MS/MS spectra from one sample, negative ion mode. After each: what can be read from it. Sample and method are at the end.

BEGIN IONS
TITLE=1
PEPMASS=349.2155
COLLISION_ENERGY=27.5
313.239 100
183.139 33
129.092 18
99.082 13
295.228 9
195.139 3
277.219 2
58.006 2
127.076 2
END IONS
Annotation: Tentatively the lipid FA 18:1;O2 (C18H34O4, [M+Cl]-).
Peaks:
  m/z 313.239 C18H33O4-
  m/z 295.228 C18H31O3-
  m/z 183.139 C11H19O2-
  m/z 129.092 C7H13O2-
  m/z 99.082 C6H11O-

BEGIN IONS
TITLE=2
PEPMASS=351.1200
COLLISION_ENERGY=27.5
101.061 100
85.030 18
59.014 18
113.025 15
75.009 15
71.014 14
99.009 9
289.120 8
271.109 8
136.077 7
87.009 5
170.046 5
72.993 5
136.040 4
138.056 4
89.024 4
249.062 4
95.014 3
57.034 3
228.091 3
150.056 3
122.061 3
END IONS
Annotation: Tentative composition C16H19N2O7-.
Peaks:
  m/z 289.120 C15H17N2O4-
  m/z 271.109 C15H15N2O3-
  m/z 170.046 C7H8NO4-
  m/z 136.077 C8H10NO-
  m/z 136.040 C7H6NO2-
  m/z 113.025 C5H5O3-
  m/z 101.061 C5H9O2-
  m/z 99.009 C4H3O3-
  m/z 87.009 C3H3O3-
  m/z 85.030 C4H5O2-
  m/z 75.009 C2H3O3-
  m/z 72.993 C2HO3-
  m/z 71.014 C3H3O2-
  m/z 59.014 C2H3O2-

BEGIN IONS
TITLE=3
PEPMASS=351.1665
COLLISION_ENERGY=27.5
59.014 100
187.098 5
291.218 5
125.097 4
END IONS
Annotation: Candidate ion formulas, none certain: C15H27O9-, score 0.67; C16H23N4O5-, score 0.09. If C15H27O9-: main product ions: 187.098 C9H15O4-, 59.014 C2H3O2-. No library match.

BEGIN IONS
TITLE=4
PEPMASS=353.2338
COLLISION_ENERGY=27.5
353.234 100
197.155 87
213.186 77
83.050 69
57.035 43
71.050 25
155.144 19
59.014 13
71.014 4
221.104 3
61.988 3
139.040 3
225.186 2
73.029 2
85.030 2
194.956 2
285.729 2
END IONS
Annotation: C20H33O5-; most likely C20H34O5 as [M-H]-. No structure assigned.
Peaks:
  m/z 353.234 C20H33O5- precursor
  m/z 213.186 C13H25O2-
  m/z 197.155 C12H21O2-
  m/z 155.144 C10H19O-
  m/z 83.050 C5H7O-
  m/z 71.050 C4H7O-
  m/z 71.014 C3H3O2-
  m/z 59.014 C2H3O2-
  m/z 57.035 C3H5O-

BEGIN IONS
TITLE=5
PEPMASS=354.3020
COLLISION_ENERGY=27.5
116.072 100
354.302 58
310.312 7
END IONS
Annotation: [M-H]- of C21H41NO3; a weak lead is N-Palmitoyl valine, CCCCCCCCCCCCCCCC(=O)NC(C(=O)O)C(C)C or something close to it. Likely class: Carboxylic acids and derivatives.
Chance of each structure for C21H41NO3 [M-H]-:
  N-Palmitoyl valine, CCCCCCCCCCCCCCCC(=O)NC(C(=O)O)C(C)C, p=0.64
  2-(hexadecanoylamino)pentanoic acid, CCCCCCCCCCCCCCCC(=O)NC(CCC)C(=O)O, p=0.06
  not listed, p=0.30
Peaks:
  m/z 354.302 C21H40NO3- precursor
  m/z 310.312 C20H40NO-
  m/z 116.072 C5H10NO2-

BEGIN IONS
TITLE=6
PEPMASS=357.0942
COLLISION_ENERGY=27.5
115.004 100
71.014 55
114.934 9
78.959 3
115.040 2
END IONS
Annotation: Low-mass fragments fit 115.004 C4H3O4-, 71.014 C3H3O2-. Candidate ion formulas, none certain: C12H22O10P-, score 0.19. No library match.

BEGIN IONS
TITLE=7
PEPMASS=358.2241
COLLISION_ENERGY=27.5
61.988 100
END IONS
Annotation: Tentative composition C18H32NO6-.

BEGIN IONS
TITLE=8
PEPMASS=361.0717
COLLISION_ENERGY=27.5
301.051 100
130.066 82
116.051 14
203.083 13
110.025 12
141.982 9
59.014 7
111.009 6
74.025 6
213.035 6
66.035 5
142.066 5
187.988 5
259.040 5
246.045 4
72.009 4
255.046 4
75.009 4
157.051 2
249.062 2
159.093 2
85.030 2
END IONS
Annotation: Losses from the precursor: C2H4O2 to 301.051. Low-mass fragments fit 142.066 C10H8N-, 130.066 C9H8N-, 116.051 C8H6N-, 111.009 C5H3O3-, 110.025 C5H4NO2-, 74.025 C2H4NO2-, 66.035 C4H4N-, 59.014 C2H3O2-. Formula: undetermined. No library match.

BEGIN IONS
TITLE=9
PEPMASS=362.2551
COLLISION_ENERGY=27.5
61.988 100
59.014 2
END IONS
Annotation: Tentative composition C18H36NO6-.

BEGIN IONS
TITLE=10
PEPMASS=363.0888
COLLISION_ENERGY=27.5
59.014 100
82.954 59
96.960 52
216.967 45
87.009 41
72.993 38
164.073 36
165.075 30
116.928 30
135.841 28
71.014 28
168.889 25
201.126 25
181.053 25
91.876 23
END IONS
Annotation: Low-mass fragments fit 87.009 C3H3O3-, 72.993 C2HO3-, 71.014 C3H3O2-, 59.014 C2H3O2-. Formula: undetermined. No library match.

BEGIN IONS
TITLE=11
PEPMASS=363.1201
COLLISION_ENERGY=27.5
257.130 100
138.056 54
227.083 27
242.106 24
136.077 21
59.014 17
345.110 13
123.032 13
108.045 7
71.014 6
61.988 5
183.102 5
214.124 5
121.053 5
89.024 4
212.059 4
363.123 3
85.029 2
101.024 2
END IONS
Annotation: Tentative composition C17H19N2O7-.
Peaks:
  m/z 363.123 C17H19N2O7- precursor
  m/z 257.130 C15H17N2O2-
  m/z 242.106 C14H14N2O2-•
  m/z 227.083 C13H11N2O2-
  m/z 214.124 C14H16NO-
  m/z 183.102 C10H15O3-
  m/z 138.056 C7H8NO2-
  m/z 136.077 C8H10NO-
  m/z 123.032 C6H5NO2-•
  m/z 108.045 C6H6NO-
  m/z 89.024 C3H5O3-
  m/z 71.014 C3H3O2-
  m/z 59.014 C2H3O2-

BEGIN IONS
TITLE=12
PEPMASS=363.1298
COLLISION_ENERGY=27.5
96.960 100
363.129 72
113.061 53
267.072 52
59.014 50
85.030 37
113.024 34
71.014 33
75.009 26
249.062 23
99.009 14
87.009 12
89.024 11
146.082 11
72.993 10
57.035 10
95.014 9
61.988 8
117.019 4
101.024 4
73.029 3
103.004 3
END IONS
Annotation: Composition C15H23O10-; not identified further.
Peaks:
  m/z 363.129 C15H23O10- precursor
  m/z 267.072 C9H15O9-
  m/z 249.062 C9H13O8-
  m/z 113.061 C6H9O2-
  m/z 113.024 C5H5O3-
  m/z 99.009 C4H3O3-
  m/z 95.014 C5H3O2-
  m/z 89.024 C3H5O3-
  m/z 87.009 C3H3O3-
  m/z 85.030 C4H5O2-
  m/z 75.009 C2H3O3-
  m/z 72.993 C2HO3-
  m/z 71.014 C3H3O2-
  m/z 59.014 C2H3O2-
  m/z 57.035 C3H5O-

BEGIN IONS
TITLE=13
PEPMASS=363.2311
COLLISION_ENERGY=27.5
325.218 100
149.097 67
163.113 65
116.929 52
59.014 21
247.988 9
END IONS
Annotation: Low-mass fragments fit 163.113 C11H15O-, 149.097 C10H13O-, 59.014 C2H3O2-. Formula: undetermined. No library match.

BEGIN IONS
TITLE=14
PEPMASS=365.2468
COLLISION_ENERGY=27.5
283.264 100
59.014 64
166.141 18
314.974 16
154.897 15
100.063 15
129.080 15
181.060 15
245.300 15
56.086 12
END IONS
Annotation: Low-mass fragments fit 59.014 C2H3O2-. Candidate ion formulas, none certain: C18H38O5P-, score 0.22. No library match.

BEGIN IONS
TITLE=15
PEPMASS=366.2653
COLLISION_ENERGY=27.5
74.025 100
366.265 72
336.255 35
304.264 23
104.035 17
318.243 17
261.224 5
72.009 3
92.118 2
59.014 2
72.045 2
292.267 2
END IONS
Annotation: Tentatively the lipid FA 18:2 amide of serine (C21H37NO4, [M-H]-).
Peaks:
  m/z 366.265 C21H36NO4- precursor
  m/z 336.255 C20H34NO3-
  m/z 318.243 C20H32NO2-
  m/z 304.264 C20H34NO-
  m/z 104.035 C3H6NO3-
  m/z 74.025 C2H4NO2-

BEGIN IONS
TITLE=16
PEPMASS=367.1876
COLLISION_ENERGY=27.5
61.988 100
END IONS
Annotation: Tentative composition C18H27N2O6-.

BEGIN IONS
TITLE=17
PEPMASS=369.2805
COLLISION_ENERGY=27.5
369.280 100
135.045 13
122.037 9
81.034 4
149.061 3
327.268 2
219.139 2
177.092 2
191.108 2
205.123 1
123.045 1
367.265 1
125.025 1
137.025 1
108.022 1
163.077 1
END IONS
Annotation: [M-H]- of C25H38O2; a weak lead is 5-[(10Z,13Z,16Z)-nonadeca-10,13,16-trienyl]benzene-1,3-diol, CCC=CCC=CCC=CCCCCCCCCCc1cc(O)cc(O)c1 or something close to it. Likely class: Phenols.
Chance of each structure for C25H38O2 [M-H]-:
  5-[(10Z,13Z,16Z)-nonadeca-10,13,16-trienyl]benzene-1,3-diol, CCC=CCC=CCC=CCCCCCCCCCc1cc(O)cc(O)c1, p=0.55
  not listed, p=0.45
Peaks:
  m/z 369.280 C25H37O2- precursor
  m/z 327.268 C23H35O-
  m/z 219.139 C14H19O2-
  m/z 205.123 C13H17O2-
  m/z 191.108 C12H15O2-
  m/z 177.092 C11H13O2-
  m/z 163.077 C10H11O2-
  m/z 149.061 C9H9O2-
  m/z 135.045 C8H7O2-
  m/z 123.045 C7H7O2-
  m/z 122.037 C7H6O2-•
  m/z 81.034 C5H5O-

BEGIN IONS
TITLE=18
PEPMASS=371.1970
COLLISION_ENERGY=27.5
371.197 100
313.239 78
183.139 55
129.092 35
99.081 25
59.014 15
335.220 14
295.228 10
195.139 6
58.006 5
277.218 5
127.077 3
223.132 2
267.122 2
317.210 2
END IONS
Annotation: Losses from the precursor: HCl to 335.220. Low-mass fragments fit 129.092 C7H13O2-, 99.081 C6H11O-, 59.014 C2H3O2-. Formula: undetermined. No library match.

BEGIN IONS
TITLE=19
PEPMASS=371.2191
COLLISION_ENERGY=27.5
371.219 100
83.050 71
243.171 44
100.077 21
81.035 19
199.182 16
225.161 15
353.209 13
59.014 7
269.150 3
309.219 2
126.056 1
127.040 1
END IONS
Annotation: [M-H]- of C18H32N2O6, probably O=C(O)CCCCC(=O)NCCCCCCNC(=O)CCCCC(=O)O.
Chance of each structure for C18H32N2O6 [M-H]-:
  O=C(O)CCCCC(=O)NCCCCCCNC(=O)CCCCC(=O)O, p=0.78
  not listed, p=0.22
Peaks:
  m/z 371.219 C18H31N2O6- precursor
  m/z 353.209 C18H29N2O5-
  m/z 269.150 C13H21N2O4- (*C(=O)NCCCCCCNC(=O)CCCCC(=O)O)
  m/z 243.171 C12H23N2O3- (*NCCCCCCNC(=O)CCCCC(=O)O)
  m/z 225.161 C12H21N2O2-
  m/z 199.182 C11H23N2O-
  m/z 100.077 C5H10NO-
  m/z 83.050 C5H7O-
  m/z 81.035 C5H5O-
  m/z 59.014 C2H3O2- acetate or sugar cross-ring ion

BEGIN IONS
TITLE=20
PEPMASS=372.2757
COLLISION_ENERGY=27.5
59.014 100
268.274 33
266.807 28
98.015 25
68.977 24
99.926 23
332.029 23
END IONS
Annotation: Tentative composition C20H38NO5-. Some main peaks are unassigned, so the spectrum may be mixed.

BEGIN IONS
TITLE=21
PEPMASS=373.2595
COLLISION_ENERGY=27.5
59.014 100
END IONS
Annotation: Composition C20H37O6-; not identified further.
Peaks:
  m/z 59.014 C2H3O2-

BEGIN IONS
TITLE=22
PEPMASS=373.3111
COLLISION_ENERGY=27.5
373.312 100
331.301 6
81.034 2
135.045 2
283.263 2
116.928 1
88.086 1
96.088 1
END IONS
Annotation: [M-H]- of C25H42O2; a weak lead is 5-((Z)-nonadec-8-en-1-yl)resorcinol, CCCCCCCCCCC=CCCCCCCCc1cc(O)cc(O)c1 or something close to it. Likely class: Phenols.
Chance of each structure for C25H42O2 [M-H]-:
  5-[(10E)-Nonadec-10-en-1-yl]benzene-1,3-diol, CCCCCCCCC=CCCCCCCCCCc1cc(O)cc(O)c1, p=0.17
  5-((Z)-nonadec-8-en-1-yl)resorcinol, CCCCCCCCCCC=CCCCCCCCc1cc(O)cc(O)c1, p=0.13
  5-(14-Nonadecenyl)-1,3-benzenediol, CCCCC=CCCCCCCCCCCCCCc1cc(O)cc(O)c1, p=0.12
  5-[(Z)-nonadec-12-enyl]benzene-1,3-diol, CCCCCCC=CCCCCCCCCCCCc1cc(O)cc(O)c1, p=0.11
  5-[(E)-nonadec-5-enyl]benzene-1,3-diol, CCCCCCCCCCCCCC=CCCCCc1cc(O)cc(O)c1, p=0.08
  not listed, p=0.39
Peaks:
  m/z 373.312 C25H41O2- precursor
  m/z 331.301 C23H39O-
  m/z 283.263 C18H35O2-
  m/z 135.045 C8H7O2-
  m/z 81.034 C5H5O-

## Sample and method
Source given for the study: Triticum aestivum
Instrument: Q Exactive
Title: Reference metabolome of Triticum aestivum, several tissues, redundant spectra removed
